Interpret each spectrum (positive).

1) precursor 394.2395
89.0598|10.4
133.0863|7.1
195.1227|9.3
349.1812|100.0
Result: Losses from the precursor: C2H7N to 349.1812. Low-mass fragments fit 133.0863 C6H13O3+, 89.0598 C4H9O2+. No confident formula. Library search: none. It comes off at 5.9 min.

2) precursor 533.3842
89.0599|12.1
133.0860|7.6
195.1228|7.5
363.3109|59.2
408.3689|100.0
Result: Low-mass fragments fit 133.0860 C6H13O3+, 89.0599 C4H9O2+. No confident formula. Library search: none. It comes off at 5.7 min.

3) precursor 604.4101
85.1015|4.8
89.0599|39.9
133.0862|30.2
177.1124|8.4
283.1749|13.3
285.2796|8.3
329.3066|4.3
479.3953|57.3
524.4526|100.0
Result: Losses from the precursor: SO3 to 524.4526. Best ion formula, uncertain: C28H62NO10S+. This spectrum alone may not be enough to confirm it. Estimated probability 0.53. It comes off at 5.7 min.
Ranked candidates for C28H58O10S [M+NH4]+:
  CCCCCCCCCCCCCCCCOCCOCCOCCOCCOCCOCCOS(=O)(=O)O (30%)
  none of these (70%)

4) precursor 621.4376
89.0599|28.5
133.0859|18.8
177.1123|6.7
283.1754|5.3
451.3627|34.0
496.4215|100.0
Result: Best ion formula, uncertain: C32H62NO10+. What was isolated is the M+1 isotope of that ion. It comes off at 6.0 min.

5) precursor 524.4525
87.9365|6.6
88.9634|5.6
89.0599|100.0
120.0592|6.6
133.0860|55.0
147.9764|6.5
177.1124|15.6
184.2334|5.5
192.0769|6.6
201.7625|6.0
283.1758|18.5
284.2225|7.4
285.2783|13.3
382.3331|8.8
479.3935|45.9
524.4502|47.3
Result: Losses from the precursor: C2H7N to 479.3935. Fragment formulas: 479.3935 C26H55O7+, 285.2783 C18H37O2+, 284.2225 C16H30NO3+, 283.1758 C12H27O7+. Ion C28H62NO7+, likely [M+NH4]+ of C28H58O7; structure open. Estimated probability 0.82. It comes off at 5.7 min.
Ranked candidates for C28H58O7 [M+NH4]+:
  CCCCCCCCCCCCCCCCOCCOCCOCCOCCOCCOCCO (50%)
  none of these (50%)

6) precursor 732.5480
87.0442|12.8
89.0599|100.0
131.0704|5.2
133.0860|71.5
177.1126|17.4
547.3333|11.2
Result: Fragments: 133.0860 C6H13O3+, 89.0599 C4H9O2+. [M+NH4]+ of C36H74O13; a weak lead is CCCCCCCCCCCCOCCOCCOCCOCCOCCOCCOCCOCCOCCOCCOCCOCCO or something close to it. Likely class: Organooxygen compounds. Estimated probability 0.58. It comes off at 6.2 min.
Ranked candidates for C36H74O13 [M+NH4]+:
  CCCCCCCCCCCCOCCOCCOCCOCCOCCOCCOCCOCCOCCOCCOCCOCCO (58%)
  CCCCCCCCCCCCC(O)COCCOCCOCCOCCOCCOCCOCCOCCOCCOCCOCCO (3%)
  none of these (39%)

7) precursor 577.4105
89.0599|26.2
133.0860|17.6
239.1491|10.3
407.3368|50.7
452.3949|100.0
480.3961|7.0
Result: Low-mass fragments fit 133.0860 C6H13O3+, 89.0599 C4H9O2+. No confident formula. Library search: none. It comes off at 5.8 min.

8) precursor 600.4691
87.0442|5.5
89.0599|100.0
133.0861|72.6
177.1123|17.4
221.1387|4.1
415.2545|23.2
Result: Fragments: 415.2545 C18H39O10+, 177.1123 C8H17O4+, 133.0861 C6H13O3+, 89.0599 C4H9O2+. [M+NH4]+ of C30H62O10; probably Polidocanol, CCCCCCCCCCCCOCCOCCOCCOCCOCCOCCOCCOCCOCCO or a near isomer. Likely class: Organooxygen compounds. Estimated probability 0.86. It comes off at 6.3 min.
Ranked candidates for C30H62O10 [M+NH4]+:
  Polidocanol, CCCCCCCCCCCCOCCOCCOCCOCCOCCOCCOCCOCCOCCO (86%)
  none of these (14%)

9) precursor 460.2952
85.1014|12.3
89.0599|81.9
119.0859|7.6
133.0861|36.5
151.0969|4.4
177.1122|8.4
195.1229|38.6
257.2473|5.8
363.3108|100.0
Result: [M+NH4]+ of C20H42O8S; probably CCCCCCCCCCCCOCCOCCOCCOCCOS(=O)(=O)O or a near isomer. Likely class: Organic sulfuric acids and derivatives. Estimated probability 0.75. It comes off at 5.7 min.
Ranked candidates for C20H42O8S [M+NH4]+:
  CCCCCCCCCCCCOCCOCCOCCOCCOS(=O)(=O)O (75%)
  none of these (25%)

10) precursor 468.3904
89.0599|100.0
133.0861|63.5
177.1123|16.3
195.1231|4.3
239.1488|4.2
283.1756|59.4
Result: Fragment formulas: 283.1756 C12H27O7+, 239.1488 C10H23O6+, 195.1231 C8H19O5+. Ion C24H54NO7+, likely [M+NH4]+ of C24H50O7; structure open. Likely class: Organooxygen compounds. Estimated probability 0.84. It comes off at 6.3 min.
Ranked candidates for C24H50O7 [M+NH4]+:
  Hexaethylene glycol monododecyl ether, CCCCCCCCCCCCOCCOCCOCCOCCOCCOCCO (38%)
  CCCCCCCCCCC(C)OCCOCCOCCOCCOCCOCCO (in silico) (5%)
  none of these (57%)

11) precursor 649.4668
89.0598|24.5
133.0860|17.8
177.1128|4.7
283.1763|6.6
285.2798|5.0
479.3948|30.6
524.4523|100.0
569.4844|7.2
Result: Low-mass fragments fit 133.0860 C6H13O3+, 89.0598 C4H9O2+. No confident formula. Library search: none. It comes off at 5.8 min.

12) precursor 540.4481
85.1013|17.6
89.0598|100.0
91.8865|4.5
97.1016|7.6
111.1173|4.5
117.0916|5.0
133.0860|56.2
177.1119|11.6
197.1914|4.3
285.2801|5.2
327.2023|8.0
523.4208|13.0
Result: Losses from the precursor: NH3 to 523.4208. Fragment formulas: 523.4208 C28H59O8+, 327.2023 C14H31O8+, 97.1016 C7H13+, 85.1013 C6H13+. [M+NH4]+ of C28H58O8; a weak lead is CCCCCCCCCCCCCCOCCOCCOCCOCCOCCOCCOCCO or something close to it. Likely class: Organooxygen compounds. Estimated probability 0.51. It comes off at 5.8 min.
Ranked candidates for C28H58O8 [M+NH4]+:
  CCCCCCCCCCCCCCOCCOCCOCCOCCOCCOCCOCCO (51%)
  none of these (49%)

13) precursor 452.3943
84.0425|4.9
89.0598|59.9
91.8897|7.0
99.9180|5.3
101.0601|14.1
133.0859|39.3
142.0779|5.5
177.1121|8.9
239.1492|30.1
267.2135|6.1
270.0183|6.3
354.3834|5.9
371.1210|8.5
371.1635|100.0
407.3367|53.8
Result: Losses from the precursor: C2H7N to 407.3367. Assigned ions: 407.3367 C22H47O6+, 239.1492 C10H23O6+, 101.0601 C5H9O2+. Composition C24H54NO6+; not identified further. Likely class: Organooxygen compounds. Estimated probability 0.93. It comes off at 5.9 min.

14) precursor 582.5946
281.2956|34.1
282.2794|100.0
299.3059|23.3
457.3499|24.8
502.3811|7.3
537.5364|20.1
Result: Losses from the precursor: C2H7N to 537.5364. [M+NH4]+ of C36H72N2O2; a weak lead is N-[2-(hexadecanoylamino)ethyl]octadecanamide, CCCCCCCCCCCCCCCCCC(=O)NCCNC(=O)CCCCCCCCCCCCCCC or something close to it. Estimated probability 0.63. It comes off at 5.8 min.
Ranked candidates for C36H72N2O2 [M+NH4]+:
  N-[2-(hexadecanoylamino)ethyl]octadecanamide, CCCCCCCCCCCCCCCCCC(=O)NCCNC(=O)CCCCCCCCCCCCCCC (63%)
  none of these (37%)

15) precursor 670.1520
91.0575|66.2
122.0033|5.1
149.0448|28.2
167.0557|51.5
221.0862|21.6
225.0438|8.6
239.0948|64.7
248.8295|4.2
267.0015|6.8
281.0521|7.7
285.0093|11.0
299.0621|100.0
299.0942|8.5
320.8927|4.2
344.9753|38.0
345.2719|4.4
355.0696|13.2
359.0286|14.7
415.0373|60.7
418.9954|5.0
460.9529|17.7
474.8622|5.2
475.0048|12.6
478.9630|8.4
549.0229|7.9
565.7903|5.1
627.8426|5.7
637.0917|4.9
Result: Reads as siloxane background ion. Estimated probability 0.95. It comes off at 6.3 min.

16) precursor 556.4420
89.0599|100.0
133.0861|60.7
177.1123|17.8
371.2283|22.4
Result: Peaks explained: 371.2283 C16H35O9+, 177.1123 C8H17O4+, 133.0861 C6H13O3+, 89.0599 C4H9O2+. [M+NH4]+ of C28H58O9; probably Octaethylene glycol monododecyl ether, CCCCCCCCCCCCOCCOCCOCCOCCOCCOCCOCCOCCO or a near isomer. Likely class: Organooxygen compounds. Estimated probability 0.75. It comes off at 6.3 min.
Ranked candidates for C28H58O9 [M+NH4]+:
  Octaethylene glycol monododecyl ether, CCCCCCCCCCCCOCCOCCOCCOCCOCCOCCOCCOCCO (75%)
  none of these (25%)

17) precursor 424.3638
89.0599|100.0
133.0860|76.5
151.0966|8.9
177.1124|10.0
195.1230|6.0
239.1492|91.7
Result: Fragments: 239.1492 C10H23O6+, 195.1230 C8H19O5+, 151.0966 C6H15O4+. [M+NH4]+ of C22H46O6; probably Laureth-5, CCCCCCCCCCCCOCCOCCOCCOCCOCCO or a near isomer. Likely class: Organooxygen compounds. Estimated probability 0.78. It comes off at 6.3 min.
Ranked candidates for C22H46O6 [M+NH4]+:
  Laureth-5, CCCCCCCCCCCCOCCOCCOCCOCCOCCO (49%)
  CCCCCCCCCCC(C)OCCOCCOCCOCCOCCO (17%)
  CCCCCCCCCC(CC)OCCOCCOCCOCCOCCO (9%)
  CCCCCCCC(CCCC)OCCOCCOCCOCCOCCO (4%)
  none of these (21%)

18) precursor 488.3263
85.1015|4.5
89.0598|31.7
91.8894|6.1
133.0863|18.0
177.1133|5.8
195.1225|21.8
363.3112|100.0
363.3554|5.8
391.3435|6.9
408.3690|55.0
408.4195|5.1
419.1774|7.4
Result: Losses from the precursor: SO3 to 408.3690. [M+NH4]+ of C22H46O8S; a weak lead is CCCCCCCCCCCCCCOCCOCCOCCOCCOS(=O)(=O)O or something close to it. Likely class: Organic sulfuric acids and derivatives. This scan alone may not settle the call. Estimated probability 0.60. It comes off at 5.7 min.
Ranked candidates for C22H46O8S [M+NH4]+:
  CCCCCCCCCCCCCCOCCOCCOCCOCCOS(=O)(=O)O (60%)
  none of these (40%)

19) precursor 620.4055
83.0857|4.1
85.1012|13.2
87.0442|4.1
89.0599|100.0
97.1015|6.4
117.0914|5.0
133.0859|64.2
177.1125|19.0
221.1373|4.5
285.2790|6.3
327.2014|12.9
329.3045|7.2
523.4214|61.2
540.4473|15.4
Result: Losses from the precursor: SO3 to 540.4473. Assigned ions: 133.0859 C6H13O3+, 89.0599 C4H9O2+. [M+NH4]+ of C28H58O11S; probably CCCCCCCCCCCCCCOCCOCCOCCOCCOCCOCCOCCOS(=O)(=O)O or a near isomer. Likely class: Organic sulfuric acids and derivatives. Estimated probability 0.72. It comes off at 5.8 min.
Ranked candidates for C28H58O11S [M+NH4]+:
  CCCCCCCCCCCCCCOCCOCCOCCOCCOCCOCCOCCOS(=O)(=O)O (72%)
  none of these (28%)

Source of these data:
MS platform: Q Exactive
Study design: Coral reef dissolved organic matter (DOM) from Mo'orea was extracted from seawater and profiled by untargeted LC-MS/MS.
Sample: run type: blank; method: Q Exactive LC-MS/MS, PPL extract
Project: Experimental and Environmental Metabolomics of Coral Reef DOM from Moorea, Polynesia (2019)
Keywords: Dissolved organic matter, DOM, Marine metabolomics, Coral reef
Accession: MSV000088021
